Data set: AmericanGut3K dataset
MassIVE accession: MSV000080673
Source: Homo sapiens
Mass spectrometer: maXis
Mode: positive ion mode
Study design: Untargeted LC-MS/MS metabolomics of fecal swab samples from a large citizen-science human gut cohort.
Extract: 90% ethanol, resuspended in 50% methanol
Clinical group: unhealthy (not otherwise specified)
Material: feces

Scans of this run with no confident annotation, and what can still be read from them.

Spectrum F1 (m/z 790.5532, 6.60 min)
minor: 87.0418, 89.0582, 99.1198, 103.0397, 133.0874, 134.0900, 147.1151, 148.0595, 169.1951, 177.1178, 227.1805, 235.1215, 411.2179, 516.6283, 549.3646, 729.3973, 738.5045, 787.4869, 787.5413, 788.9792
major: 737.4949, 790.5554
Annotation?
Fragments with one fitting formula: 169.1951 C12H25+.

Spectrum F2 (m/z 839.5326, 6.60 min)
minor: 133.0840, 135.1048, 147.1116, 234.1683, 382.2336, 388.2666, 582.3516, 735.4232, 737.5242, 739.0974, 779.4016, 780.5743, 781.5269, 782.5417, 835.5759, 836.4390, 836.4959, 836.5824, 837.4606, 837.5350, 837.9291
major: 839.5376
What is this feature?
Fragments with one fitting formula: 147.1116 C6H15N2O2+.

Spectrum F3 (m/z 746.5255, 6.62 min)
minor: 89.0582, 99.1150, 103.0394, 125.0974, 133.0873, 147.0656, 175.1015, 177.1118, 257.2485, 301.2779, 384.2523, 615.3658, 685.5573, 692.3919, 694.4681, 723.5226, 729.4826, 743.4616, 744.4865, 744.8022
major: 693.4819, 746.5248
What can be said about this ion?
Best ion formula, uncertain: C36H76NO14+.

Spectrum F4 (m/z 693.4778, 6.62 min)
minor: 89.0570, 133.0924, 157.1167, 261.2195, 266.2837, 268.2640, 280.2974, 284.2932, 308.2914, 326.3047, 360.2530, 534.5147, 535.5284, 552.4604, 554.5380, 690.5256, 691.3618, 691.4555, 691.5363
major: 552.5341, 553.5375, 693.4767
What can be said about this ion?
Best ion formula, uncertain: C34H70NaO12+. Another ion of the same compound would help confirm this.

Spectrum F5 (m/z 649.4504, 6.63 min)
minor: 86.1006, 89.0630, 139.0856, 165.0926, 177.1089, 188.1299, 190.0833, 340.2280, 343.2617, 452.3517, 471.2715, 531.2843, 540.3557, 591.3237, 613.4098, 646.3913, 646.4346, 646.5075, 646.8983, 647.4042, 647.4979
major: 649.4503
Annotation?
Best ion formula, uncertain: C32H66NaO11+. This scan alone may not settle the call.

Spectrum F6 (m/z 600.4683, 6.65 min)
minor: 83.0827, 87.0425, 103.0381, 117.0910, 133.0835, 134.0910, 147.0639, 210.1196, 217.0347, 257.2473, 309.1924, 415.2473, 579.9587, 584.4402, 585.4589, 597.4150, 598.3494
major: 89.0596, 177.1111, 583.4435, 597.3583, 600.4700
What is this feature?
Fragments with one fitting formula: 117.0910 C6H13O2+, 103.0381 C4H7O3+, 89.0596 C4H9O2+. Often a marker: 89.0596 (polyethylene glycol unit); isomers are possible.

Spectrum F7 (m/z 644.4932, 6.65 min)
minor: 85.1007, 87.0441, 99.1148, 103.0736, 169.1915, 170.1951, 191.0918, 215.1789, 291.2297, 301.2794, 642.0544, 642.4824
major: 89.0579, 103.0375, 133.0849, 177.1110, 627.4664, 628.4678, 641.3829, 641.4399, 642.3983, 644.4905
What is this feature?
Precursor loses NH3 to 627.4664. Ion C32H70NO11+, likely [M+NH4]+ of C32H66O11; structure open.

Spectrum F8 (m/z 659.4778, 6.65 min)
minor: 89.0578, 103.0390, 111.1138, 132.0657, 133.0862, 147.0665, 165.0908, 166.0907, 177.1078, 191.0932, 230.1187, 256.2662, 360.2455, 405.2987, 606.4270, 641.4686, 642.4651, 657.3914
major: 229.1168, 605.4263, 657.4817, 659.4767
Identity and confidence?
Fragments with one fitting formula: 133.0862 C6H13O3+, 132.0657 C5H10NO3+, 103.0390 C4H7O3+.
